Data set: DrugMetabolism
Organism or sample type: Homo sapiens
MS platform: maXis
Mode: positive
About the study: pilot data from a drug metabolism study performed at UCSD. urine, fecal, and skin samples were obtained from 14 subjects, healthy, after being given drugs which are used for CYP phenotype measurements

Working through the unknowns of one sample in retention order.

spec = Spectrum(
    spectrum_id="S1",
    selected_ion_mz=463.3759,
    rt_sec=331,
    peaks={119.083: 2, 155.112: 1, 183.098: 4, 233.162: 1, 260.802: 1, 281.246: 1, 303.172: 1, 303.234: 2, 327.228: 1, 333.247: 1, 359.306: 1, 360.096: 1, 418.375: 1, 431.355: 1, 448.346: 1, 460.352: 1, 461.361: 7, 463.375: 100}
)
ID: Ion formula probably C29H51O4+. This scan alone may not settle the call.

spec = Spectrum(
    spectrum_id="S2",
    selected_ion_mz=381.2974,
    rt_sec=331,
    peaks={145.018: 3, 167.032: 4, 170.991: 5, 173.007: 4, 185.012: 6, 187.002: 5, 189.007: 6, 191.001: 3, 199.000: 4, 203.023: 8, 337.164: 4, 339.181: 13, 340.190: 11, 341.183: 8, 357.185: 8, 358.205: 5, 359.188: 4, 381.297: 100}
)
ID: Ion formula C21H42NaO4+; adduct and structure open. Another ion of the same compound would help confirm this.

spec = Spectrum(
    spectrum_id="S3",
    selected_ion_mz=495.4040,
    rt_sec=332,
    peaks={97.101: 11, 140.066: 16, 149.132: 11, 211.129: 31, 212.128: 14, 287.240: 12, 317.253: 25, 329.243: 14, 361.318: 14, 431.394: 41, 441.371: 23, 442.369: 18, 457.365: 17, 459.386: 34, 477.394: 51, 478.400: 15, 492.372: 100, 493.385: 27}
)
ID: Ion formula probably C30H55O5+. Much of the strong signal is not assigned to this ion.

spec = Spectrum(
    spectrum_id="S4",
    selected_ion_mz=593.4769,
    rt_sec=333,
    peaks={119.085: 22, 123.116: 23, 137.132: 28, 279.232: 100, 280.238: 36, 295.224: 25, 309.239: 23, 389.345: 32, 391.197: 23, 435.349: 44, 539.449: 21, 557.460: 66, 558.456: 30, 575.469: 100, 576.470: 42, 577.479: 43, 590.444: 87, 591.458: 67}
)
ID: Ion formula C36H65O6+; adduct and structure open. This scan alone may not settle the call.
Annotated peaks: 575.469 = C36H63O5+; 557.460 = C36H61O4+; 539.449 = C36H59O3+; 435.349 = C27H47O4+; 309.239 = C19H33O3+; 295.224 = C18H31O3+; 279.232 = C18H31O2+; 137.132 = C10H17+; 123.116 = C9H15+; 119.085 = C9H11+

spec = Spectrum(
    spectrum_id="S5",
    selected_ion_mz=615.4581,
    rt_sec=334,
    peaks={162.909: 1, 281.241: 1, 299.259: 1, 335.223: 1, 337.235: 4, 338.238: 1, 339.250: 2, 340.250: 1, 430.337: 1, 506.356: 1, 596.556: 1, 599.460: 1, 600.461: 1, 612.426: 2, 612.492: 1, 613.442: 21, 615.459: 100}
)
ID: Likely formula C36H64O6 ([M+Na]+, ion C36H64NaO6+).

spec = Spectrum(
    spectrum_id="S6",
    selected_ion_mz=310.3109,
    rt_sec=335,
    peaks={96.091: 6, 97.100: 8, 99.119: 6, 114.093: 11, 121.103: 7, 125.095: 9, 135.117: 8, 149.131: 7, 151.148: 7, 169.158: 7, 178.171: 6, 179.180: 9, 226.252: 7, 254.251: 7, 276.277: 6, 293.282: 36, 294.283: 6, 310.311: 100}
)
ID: Ion formula probably C20H40NO+.
Annotated peaks: 310.311 = C20H40NO+ (precursor); 293.282 = C20H37O+; 226.252 = C15H32N+; 179.180 = C13H23+; 169.158 = C11H21O+; 151.148 = C11H19+; 149.131 = C11H17+; 135.117 = C10H15+; 125.095 = C8H13O+; 97.100 = C7H13+

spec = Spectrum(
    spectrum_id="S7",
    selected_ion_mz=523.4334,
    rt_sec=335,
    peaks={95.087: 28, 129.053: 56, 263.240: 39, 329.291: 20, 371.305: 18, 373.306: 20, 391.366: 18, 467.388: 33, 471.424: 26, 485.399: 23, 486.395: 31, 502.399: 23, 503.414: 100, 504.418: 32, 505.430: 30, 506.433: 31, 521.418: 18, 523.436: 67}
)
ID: Ion formula probably C32H59O5+. This scan alone may not settle the call.

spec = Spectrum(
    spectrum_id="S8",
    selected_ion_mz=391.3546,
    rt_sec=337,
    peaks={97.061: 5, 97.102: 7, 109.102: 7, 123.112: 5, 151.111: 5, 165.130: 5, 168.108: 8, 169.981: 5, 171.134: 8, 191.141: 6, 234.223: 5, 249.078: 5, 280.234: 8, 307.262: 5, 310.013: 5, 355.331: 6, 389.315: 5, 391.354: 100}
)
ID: Ion formula probably C26H47O2+. This scan alone may not settle the call.

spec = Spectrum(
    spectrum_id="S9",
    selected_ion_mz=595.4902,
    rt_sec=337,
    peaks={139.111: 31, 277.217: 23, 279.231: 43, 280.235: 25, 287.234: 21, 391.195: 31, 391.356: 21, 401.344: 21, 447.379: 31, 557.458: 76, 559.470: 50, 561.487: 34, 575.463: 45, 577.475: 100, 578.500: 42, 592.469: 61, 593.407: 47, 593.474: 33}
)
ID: Ion formula probably C36H67O6+. This scan alone may not settle the call.

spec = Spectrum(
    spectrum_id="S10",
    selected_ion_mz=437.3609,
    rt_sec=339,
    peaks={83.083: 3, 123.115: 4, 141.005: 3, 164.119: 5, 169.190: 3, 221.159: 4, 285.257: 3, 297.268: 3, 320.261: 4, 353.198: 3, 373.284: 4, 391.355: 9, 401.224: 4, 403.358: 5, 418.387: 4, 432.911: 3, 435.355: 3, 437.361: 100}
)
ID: Neutral losses: CH2O2 to 391.355.

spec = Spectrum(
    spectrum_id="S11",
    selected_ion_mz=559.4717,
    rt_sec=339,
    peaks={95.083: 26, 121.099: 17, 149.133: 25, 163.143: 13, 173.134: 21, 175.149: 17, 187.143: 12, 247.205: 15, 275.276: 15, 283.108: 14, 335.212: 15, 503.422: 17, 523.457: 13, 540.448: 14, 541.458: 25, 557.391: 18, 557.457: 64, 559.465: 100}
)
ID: Ion formula probably C36H63O4+.

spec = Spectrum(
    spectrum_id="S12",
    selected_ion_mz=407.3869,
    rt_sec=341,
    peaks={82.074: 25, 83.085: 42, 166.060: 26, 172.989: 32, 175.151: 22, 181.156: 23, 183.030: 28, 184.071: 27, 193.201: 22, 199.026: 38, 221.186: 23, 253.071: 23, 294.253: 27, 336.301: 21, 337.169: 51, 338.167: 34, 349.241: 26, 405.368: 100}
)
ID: Low-mass fragments fit 83.085 C6H11+.

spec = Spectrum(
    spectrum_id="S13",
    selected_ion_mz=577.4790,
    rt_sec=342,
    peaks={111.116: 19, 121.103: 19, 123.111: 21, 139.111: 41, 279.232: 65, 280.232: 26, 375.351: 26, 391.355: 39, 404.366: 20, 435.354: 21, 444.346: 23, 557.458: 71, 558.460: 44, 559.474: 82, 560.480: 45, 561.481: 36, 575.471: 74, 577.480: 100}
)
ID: Ion formula probably C36H65O5+. This scan alone may not settle the call.

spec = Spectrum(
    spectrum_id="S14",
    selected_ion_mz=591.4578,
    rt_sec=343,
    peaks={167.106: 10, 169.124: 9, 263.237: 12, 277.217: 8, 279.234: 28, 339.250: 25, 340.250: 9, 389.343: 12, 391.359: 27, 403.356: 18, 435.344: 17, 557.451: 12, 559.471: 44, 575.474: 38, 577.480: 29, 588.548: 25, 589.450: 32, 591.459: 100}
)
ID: Ion formula probably C36H63O6+. This scan alone may not settle the call.

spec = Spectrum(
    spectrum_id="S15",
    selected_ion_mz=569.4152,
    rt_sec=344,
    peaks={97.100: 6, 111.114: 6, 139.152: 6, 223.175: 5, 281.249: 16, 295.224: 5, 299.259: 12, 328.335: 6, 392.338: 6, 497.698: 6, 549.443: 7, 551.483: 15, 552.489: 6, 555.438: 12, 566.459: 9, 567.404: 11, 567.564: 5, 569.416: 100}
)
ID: Low-mass fragments fit 97.100 C7H13+.

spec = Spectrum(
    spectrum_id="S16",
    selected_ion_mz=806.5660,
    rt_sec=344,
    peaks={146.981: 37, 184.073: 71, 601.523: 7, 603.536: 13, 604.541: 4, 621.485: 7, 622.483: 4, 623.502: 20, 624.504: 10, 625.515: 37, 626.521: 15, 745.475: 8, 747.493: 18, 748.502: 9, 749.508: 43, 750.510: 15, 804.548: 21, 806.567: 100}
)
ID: A weak lead: PC 38:6, C46H80NO8P, [M+H]+.
Annotated peaks: 806.567 = C46H81NO8P+ (precursor); 749.508 = C43H74O8P+; 747.493 = C43H72O8P+; 603.536 = C39H71O4+; 184.073 = C5H15NO4P+

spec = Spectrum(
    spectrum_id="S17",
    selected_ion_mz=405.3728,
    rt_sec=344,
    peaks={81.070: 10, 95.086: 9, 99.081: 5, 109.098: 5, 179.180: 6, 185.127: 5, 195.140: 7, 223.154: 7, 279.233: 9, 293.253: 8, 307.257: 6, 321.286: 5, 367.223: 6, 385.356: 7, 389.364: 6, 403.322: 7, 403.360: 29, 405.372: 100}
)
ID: Ion formula probably C27H49O2+. Possibly formed in the source.

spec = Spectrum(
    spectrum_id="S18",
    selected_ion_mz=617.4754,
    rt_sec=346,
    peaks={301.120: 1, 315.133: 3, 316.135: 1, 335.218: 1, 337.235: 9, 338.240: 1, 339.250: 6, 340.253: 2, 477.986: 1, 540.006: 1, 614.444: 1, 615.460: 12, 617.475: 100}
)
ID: Likely formula C36H66O6 ([M+Na]+, ion C36H66NaO6+).

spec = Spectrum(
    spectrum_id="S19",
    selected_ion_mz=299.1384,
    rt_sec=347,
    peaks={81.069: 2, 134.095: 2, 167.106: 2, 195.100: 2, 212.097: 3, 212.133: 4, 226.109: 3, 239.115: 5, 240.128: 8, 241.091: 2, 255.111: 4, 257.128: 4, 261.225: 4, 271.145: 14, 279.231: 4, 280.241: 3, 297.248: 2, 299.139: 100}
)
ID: Ion formula probably C17H19N2O3+.
Possible structures for C17H18N2O3 [M+H]+ (probability): C=CNc1ccc(-c2ccc(NC=O)c(OC)c2)cc1OC, p=0.15; something else, p=0.85
Annotated peaks: 299.139 = C17H19N2O3+ (precursor); 271.145 = C16H19N2O2+; 257.128 = C15H17N2O2+; 255.111 = C15H15N2O2+; 239.115 = C15H15N2O+; 195.100 = C11H15O3+; 167.106 = C10H15O2+; 134.095 = C9H12N+; 81.069 = C6H9+

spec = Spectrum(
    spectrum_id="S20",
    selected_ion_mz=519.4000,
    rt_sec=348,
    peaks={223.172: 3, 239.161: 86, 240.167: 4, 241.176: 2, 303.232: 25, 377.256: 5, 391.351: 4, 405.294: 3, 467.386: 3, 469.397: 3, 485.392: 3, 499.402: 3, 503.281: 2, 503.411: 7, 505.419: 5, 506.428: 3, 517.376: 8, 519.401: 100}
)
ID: Ion formula probably C32H55O5+. This scan alone may not settle the call.
Annotated peaks: 519.401 = C32H55O5+ (precursor); 391.351 = C26H47O2+; 303.232 = C20H31O2+; 239.161 = C14H23O3+

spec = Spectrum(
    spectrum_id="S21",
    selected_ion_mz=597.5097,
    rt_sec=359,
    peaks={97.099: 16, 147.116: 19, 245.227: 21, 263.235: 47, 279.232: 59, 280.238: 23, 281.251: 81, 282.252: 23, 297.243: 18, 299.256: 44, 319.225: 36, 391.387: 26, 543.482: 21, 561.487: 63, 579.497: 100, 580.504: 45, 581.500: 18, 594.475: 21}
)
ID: Ion formula probably C36H69O6+.
Annotated peaks: 579.497 = C36H67O5+; 561.487 = C36H65O4+; 319.225 = C20H31O3+; 299.256 = C18H35O3+; 297.243 = C18H33O3+; 279.232 = C18H31O2+; 263.235 = C18H31O+; 245.227 = C18H29+; 147.116 = C11H15+

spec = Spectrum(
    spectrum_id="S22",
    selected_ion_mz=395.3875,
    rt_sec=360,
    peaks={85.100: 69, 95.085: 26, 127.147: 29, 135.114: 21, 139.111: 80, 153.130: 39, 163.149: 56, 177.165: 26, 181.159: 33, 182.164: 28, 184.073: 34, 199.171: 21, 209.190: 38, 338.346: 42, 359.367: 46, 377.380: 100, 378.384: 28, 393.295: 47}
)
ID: Neutral losses: 2 H2O to 359.367. Candidate ion formulas, none certain: C26H51O2+ (score 0.84, explains 50%). Top candidate: [M+H]+ of C26H50O2. Assuming C26H51O2+: main product ions: 377.380 C26H49O+, 359.367 C26H47+, 209.190 C14H25O+, 181.159 C12H21O+, 139.111 C9H15O+, 127.147 C9H19+, 95.085 C7H11+, 85.100 C6H13+.

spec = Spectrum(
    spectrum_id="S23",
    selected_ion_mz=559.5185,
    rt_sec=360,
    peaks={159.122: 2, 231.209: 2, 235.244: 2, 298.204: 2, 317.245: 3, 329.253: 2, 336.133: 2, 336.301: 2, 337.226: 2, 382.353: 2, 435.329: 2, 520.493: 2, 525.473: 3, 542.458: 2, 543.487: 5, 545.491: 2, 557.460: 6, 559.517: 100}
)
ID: Ion formula probably C34H68N2NaO2+. Another ion of the same compound would help confirm this.

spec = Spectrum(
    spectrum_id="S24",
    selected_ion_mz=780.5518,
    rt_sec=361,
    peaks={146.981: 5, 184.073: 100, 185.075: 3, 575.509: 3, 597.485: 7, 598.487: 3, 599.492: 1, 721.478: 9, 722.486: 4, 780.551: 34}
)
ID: Ion formula probably C42H80NNaO8P+. Likely class: Glycerophospholipids.
Annotated peaks: 780.551 = C42H80NNaO8P+ (precursor); 721.478 = C39H71NaO8P+; 146.981 = C2H5NaO4P+

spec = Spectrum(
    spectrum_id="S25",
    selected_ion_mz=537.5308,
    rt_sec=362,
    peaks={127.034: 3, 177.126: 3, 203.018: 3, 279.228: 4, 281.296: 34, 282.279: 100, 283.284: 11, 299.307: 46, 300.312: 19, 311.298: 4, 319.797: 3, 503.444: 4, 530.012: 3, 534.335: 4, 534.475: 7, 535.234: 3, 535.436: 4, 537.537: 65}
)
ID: [M+H]+ of C34H68N2O2; a weak lead is N-[2-(hexadecanoylamino)ethyl]hexadecanamide, CCCCCCCCCCCCCCCC(=O)NCCNC(=O)CCCCCCCCCCCCCCC or something close to it. Likely class: Fatty Acyls.
Possible structures for C34H68N2O2 [M+H]+ (probability): N-[2-(hexadecanoylamino)ethyl]hexadecanamide, CCCCCCCCCCCCCCCC(=O)NCCNC(=O)CCCCCCCCCCCCCCC, p=0.64; something else, p=0.36
Annotated peaks: 537.537 = C34H69N2O2+ (precursor); 299.307 = C18H39N2O+; 282.279 = C18H36NO+; 281.296 = C18H37N2+; 279.228 = C18H31O2+
